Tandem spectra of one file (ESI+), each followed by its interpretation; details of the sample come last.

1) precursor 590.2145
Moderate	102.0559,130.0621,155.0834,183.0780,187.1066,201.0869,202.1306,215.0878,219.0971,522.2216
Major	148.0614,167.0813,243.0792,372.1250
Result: Ion formula probably C23H36N5O11S+. A better scan would help confirm this. Observed at 110 s.
Chance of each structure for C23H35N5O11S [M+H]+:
- CSCCC(NC(=O)C1CCC(=O)N1)C(=O)NC(CCC(=O)O)C(=O)NC(C)C(=O)NC(CCC(=O)O)C(=O)O (in silico) (0.12)
- none of these (0.88)
Peak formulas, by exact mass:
- 102.0559 = C4H8NO2+
- 130.0621 = C4H8N3O2+
- 167.0813 = C8H11N2O2+
- 183.0780 = C8H11N2O3+
- 201.0869 = C8H13N2O4+
- 202.1306 = C7H16N5O2+

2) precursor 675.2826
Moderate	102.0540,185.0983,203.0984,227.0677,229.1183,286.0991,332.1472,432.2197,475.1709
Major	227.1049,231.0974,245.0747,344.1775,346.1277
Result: C27H43N6O14+; most likely C27H42N6O14 as [M+H]+. No structure assigned. A better scan would help confirm this. Observed at 111 s.
Peak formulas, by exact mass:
- 475.1709 = C18H27N4O11+

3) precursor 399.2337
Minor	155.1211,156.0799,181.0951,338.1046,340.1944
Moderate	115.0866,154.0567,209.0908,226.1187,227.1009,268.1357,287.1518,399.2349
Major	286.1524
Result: Low-mass fragments fit 115.0866 C5H11N2O+. No formula scored well. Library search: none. Observed at 111 s.

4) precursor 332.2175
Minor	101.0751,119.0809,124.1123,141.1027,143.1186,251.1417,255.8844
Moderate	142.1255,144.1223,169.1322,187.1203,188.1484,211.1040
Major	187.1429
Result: Ion formula probably C15H30N3O5+. Observed at 112 s.
Peak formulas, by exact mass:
- 119.0809 = C4H11N2O2+
- 124.1123 = C8H14N+
- 141.1027 = C7H13N2O+
- 143.1186 = C7H15N2O+
- 187.1429 = C9H19N2O2+

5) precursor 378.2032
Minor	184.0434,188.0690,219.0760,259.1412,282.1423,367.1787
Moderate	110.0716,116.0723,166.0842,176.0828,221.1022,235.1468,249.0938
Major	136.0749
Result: C19H28N3O5+; most likely C19H27N3O5 as [M+H]+. No structure assigned. Class: Carboxylic acids and derivatives. A better scan would help confirm this. Observed at 113 s.
Chance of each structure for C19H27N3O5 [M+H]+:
- Tyr-Val-Pro, CC(C)C(NC(=O)C(N)Cc1ccc(O)cc1)C(=O)N1CCCC1C(=O)O (0.47)
- Val-Tyr-Pro, CC(C)C(N)C(=O)NC(Cc1ccc(O)cc1)C(=O)N1CCCC1C(=O)O (0.10)
- none of these (0.43)
Peak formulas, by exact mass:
- 110.0716 = C5H8N3+
- 136.0749 = C8H10NO+
- 176.0828 = C9H10N3O+
- 219.0760 = C11H11N2O3+
- 235.1468 = C18H19+

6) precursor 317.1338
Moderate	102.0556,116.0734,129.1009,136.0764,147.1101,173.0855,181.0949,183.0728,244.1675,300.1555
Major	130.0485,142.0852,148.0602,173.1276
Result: Ion formula probably C13H21N2O7+. Observed at 114 s.

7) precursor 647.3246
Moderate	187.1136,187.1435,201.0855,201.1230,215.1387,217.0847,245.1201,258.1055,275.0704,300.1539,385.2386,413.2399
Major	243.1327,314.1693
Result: Ion formula probably C27H47N6O12+. The call may need more than this one scan. Observed at 114 s.
Peak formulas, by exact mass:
- 187.1435 = C9H19N2O2+
- 201.1230 = C9H17N2O3+
- 215.1387 = C10H19N2O3+
- 258.1055 = C5H16N5O7+

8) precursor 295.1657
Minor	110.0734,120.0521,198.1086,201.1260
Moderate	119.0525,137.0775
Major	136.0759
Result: [M+H]+ of C15H22N2O4; a weak lead is H-Tyr-Ile-OH, CCC(C)C(NC(=O)C(N)Cc1ccc(O)cc1)C(=O)O or something close to it. Class: Carboxylic acids and derivatives. Observed at 117 s.
Peak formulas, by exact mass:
- 136.0759 = C8H10NO+
- 201.1260 = C14H17O+ (loss of CH6N2O3)

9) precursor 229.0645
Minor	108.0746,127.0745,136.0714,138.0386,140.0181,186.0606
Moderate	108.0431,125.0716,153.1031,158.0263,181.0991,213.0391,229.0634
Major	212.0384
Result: C9H13N2O3S+; most likely C9H12N2O3S as [M+H]+. No structure assigned. Observed at 117 s.
Peak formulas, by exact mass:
- 108.0431 = C6H6NO+
- 125.0716 = C6H9N2O+
- 138.0386 = C7H8NS+ (loss of C2H5NO3)
- 153.1031 = C8H13N2O+ (loss of CO2S)
- 158.0263 = C6H8NO2S+ (loss of C3H5NO)
- 212.0384 = C9H10NO3S+ (loss of NH3)
- 229.0634 = C9H13N2O3S+ precursor

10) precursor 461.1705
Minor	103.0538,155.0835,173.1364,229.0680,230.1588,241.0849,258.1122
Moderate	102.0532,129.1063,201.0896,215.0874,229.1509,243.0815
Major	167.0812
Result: Ion formula probably C18H29N4O8S+. A better scan would help confirm this. Observed at 118 s.
Peak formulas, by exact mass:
- 167.0812 = C8H11N2O2+
- 173.1364 = C10H21S+
- 230.1588 = C12H24NOS+

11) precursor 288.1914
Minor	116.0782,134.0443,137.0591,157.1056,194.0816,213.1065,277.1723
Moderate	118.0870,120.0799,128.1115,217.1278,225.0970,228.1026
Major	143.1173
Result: C13H26N3O4+; most likely C13H25N3O4 as [M+H]+. No structure assigned. Observed at 118 s.
Chance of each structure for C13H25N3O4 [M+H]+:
- Val-Ala-Val, CC(NC(=O)C(N)C(C)C)C(=O)NC(C(=O)O)C(C)C (0.10)
- Gly-Ile-Val, CCC(C)C(NC(=O)CN)C(=O)NC(C(=O)O)C(C)C (0.06)
- Gly-Leu-Val, CC(C)CC(NC(=O)CN)C(=O)NC(C(=O)O)C(C)C (0.04)
- none of these (0.80)
Peak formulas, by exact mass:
- 118.0870 = C5H12NO2+
- 120.0799 = C8H10N+
- 134.0443 = C4H8NO4+
- 137.0591 = C8H9O2+
- 143.1173 = C7H15N2O+

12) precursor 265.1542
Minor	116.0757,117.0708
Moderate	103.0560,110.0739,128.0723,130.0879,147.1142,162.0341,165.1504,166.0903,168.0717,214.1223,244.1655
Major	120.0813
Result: Ion formula probably C14H21N2O3+. Class: Carboxylic acids and derivatives. Observed at 119 s.
Peak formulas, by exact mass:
- 117.0708 = C9H9+
- 120.0813 = C8H10N+
- 147.1142 = C6H15N2O2+

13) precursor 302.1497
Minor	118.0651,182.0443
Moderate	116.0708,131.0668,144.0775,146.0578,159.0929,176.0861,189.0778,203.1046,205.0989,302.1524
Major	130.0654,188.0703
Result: Ion formula probably C16H20N3O3+. Class: Carboxylic acids and derivatives. Observed at 119 s.
Chance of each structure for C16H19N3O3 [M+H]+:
- prolyltryptophan, O=C(O)C(Cc1c[nH]c2ccccc12)NC(=O)C1CCCN1 (0.10)
- none of these (0.90)
Peak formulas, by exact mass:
- 116.0708 = C5H10NO2+
- 118.0651 = C8H8N+
- 130.0654 = C9H8N+
- 144.0775 = C5H10N3O2+
- 159.0929 = C10H11N2+
- 188.0703 = C11H10NO2+
- 205.0989 = C11H13N2O2+ (loss of C5H7NO)
- 302.1524 = C16H20N3O3+ precursor

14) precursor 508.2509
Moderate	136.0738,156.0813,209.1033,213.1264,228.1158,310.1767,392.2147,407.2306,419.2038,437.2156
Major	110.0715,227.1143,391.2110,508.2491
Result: C22H34N7O7+; most likely C22H33N7O7 as [M+H]+. No structure assigned. Class: Polypeptides. Observed at 126 s.
Peak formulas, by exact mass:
- 110.0715 = C5H8N3+
- 156.0813 = C11H10N+
- 391.2110 = C18H27N6O4+
- 407.2306 = C20H31N4O5+
- 419.2038 = C19H27N6O5+ (loss of C3H7NO2)
- 437.2156 = C19H29N6O6+ (loss of C3H5NO)
- 508.2491 = C22H34N7O7+ precursor

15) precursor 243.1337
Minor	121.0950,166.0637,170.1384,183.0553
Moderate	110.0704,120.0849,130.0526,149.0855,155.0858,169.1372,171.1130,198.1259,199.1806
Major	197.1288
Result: C11H19N2O4+; most likely C11H18N2O4 as [M+H]+. No structure assigned. Class: Carboxylic acids and derivatives. Observed at 129 s.
Peak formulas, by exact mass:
- 171.1130 = C8H15N2O2+ (loss of C3H4O2)
- 197.1288 = C10H17N2O2+ (loss of CH2O2)

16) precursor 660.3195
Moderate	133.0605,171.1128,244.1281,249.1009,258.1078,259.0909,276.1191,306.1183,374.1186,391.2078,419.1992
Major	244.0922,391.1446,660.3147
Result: C27H46N7O12+; most likely C27H45N7O12 as [M+H]+. No structure assigned. Observed at 129 s.
Peak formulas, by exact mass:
- 133.0605 = C4H9N2O3+
- 171.1128 = C8H15N2O2+
- 244.0922 = C9H14N3O5+
- 258.1078 = C10H16N3O5+
- 660.3147 = C27H46N7O12+ precursor

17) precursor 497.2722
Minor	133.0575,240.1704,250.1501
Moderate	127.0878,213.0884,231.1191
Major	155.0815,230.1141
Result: [M+H]+ of C22H36N6O7; a weak lead is CCC(C)C(NC(=O)C1CCCN1C(=O)CN)C(=O)N1CCCC1C(=O)NC(CC(N)=O)C(=O)O or something close to it. Class: Polypeptides. Observed at 130 s.
Chance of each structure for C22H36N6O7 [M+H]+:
- CCC(C)C(NC(=O)C1CCCN1C(=O)CN)C(=O)N1CCCC1C(=O)NC(CC(N)=O)C(=O)O (0.30)
- CC(C)CC(NC(=O)C1CCCN1C(=O)CN)C(=O)N1CCCC1C(=O)NC(CC(N)=O)C(=O)O (in silico) (0.10)
- none of these (0.60)
Peak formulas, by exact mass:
- 127.0878 = C6H11N2O+
- 155.0815 = C7H11N2O2+
- 230.1141 = C9H16N3O4+
- 240.1704 = C12H22N3O2+
- 250.1501 = C8H20N5O4+

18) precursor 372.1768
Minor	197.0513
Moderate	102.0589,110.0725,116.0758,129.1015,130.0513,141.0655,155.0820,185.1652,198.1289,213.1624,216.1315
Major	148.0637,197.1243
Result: The ion is C16H26N3O7+. A better scan would help confirm this. Observed at 133 s.

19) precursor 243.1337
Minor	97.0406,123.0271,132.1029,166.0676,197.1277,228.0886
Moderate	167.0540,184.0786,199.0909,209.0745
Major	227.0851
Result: Ion formula probably C11H19N2O4+. The call may need more than this one scan. Some main peaks are unassigned, so the spectrum may be mixed. Observed at 151 s.

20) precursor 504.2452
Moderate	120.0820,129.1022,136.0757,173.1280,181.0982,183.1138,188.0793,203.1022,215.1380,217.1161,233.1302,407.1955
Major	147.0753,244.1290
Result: Low-mass fragments fit 147.0753 C5H11N2O3+, 120.0820 C8H10N+. No formula scored well. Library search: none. Observed at 157 s.

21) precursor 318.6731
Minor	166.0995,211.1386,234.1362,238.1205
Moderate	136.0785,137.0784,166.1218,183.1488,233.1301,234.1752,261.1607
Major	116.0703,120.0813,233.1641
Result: Low-mass fragments fit 116.0703 C5H10NO2+. No formula scored well. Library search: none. Observed at 207 s.

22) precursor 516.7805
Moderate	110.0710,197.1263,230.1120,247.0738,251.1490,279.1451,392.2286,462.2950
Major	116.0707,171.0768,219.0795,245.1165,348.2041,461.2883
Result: Low-mass fragments fit 116.0707 C5H10NO2+. No formula scored well. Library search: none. Observed at 232 s.

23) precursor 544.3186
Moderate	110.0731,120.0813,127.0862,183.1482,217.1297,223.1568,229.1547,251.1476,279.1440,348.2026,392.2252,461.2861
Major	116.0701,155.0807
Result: Low-mass fragments fit 120.0813 C8H10N+, 116.0701 C5H10NO2+. Possible markers: 120.0813 (phenylalanine immonium). No formula scored well. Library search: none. Observed at 242 s.

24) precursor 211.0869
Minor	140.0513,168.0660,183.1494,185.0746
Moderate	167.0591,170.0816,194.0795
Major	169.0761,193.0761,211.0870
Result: Tentatively 1-acetyl beta carboline, CC(=O)c1nccc2c1[nH]c1ccccc12 (C13H10N2O, [M+H]+). A better scan would help confirm this. Observed at 272 s.
Chance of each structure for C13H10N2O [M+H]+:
- 1-acetyl beta carboline, CC(=O)c1nccc2c1[nH]c1ccccc12 (0.68)
- 1-(3H-benzo[e]benzimidazol-2-yl)ethanone, CC(=O)c1nc2c(ccc3ccccc32)[nH]1 (0.04)
- none of these (0.28)
Peak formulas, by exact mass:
- 169.0761 = C11H9N2+ (loss of C2H2O)
- 193.0761 = C13H9N2+ (loss of H2O)
- 211.0870 = C13H11N2O+ precursor

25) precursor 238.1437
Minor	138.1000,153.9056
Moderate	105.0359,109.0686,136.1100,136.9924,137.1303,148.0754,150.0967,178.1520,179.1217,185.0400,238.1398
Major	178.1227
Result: Ion formula probably C13H20NO3+. Observed at 282 s.

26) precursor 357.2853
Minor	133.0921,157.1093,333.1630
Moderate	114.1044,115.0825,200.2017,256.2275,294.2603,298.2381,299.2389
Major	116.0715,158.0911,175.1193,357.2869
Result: [M+H]+ of C18H36N4O3; a weak lead is Arg-C12:0, CCCCCCCCCCCC(=O)NC(CCCNC(=N)N)C(=O)O or something close to it. Class: Carboxylic acids and derivatives. Observed at 288 s.
Chance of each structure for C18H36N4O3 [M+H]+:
- Arg-C12:0, CCCCCCCCCCCC(=O)NC(CCCNC(=N)N)C(=O)O (0.60)
- none of these (0.40)
Peak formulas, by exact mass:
- 116.0715 = C5H10NO2+
- 157.1093 = C6H13N4O+
- 175.1193 = C6H15N4O2+
- 200.2017 = C12H26NO+
- 256.2275 = C15H30NO2+
- 298.2381 = C17H32NO3+ (loss of CH5N3)
- 357.2869 = C18H37N4O3+ precursor

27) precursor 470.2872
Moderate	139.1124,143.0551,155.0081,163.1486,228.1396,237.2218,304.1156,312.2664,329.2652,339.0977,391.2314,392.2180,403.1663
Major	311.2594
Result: Ion formula probably C21H45NO8P+. Observed at 289 s.
Peak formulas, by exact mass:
- 139.1124 = C9H15O+
- 163.1486 = C12H19+
- 228.1396 = C15H18NO+
- 237.2218 = C16H29O+
- 304.1156 = C9H23NO8P+
- 311.2594 = C19H35O3+
- 392.2180 = C18H35NO6P+ (loss of C3H10O2)

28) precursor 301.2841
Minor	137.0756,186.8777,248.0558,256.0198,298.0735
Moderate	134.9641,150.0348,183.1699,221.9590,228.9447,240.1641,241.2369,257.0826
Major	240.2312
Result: The ion is C17H37N2O2+. A better scan would help confirm this. Observed at 297 s.

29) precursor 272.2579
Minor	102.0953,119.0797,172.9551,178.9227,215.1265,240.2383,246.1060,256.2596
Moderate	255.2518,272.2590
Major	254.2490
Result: The ion is C16H34NO2+. A better scan would help confirm this. Observed at 302 s.
Peak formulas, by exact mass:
- 254.2490 = C16H32NO+ (loss of H2O)
- 272.2590 = C16H34NO2+ precursor

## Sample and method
Source: Vibrio mediterranei and Vibrio coralliilyticus
Instrument: maXis
Study design: Oculina patagonica corals and the pathogens Vibrio mediterranei and Vibrio coralliilyticus were studied alone and together, in petri-dish cultures and in coral experiments at 20 and 28 °C. Corals were uninfected, infected, or exposed to vibrios enclosed in dialysis membranes. The aim was to see how Vibrio competition changes coral metabolomes.
Treatment: coculture
Material: bacterial culture
Setting: 20 °C
Method: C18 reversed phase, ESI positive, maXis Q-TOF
Title: Metabolomes from O. patagonica - V. mediterranei - V. coralliilyticus co-cultures
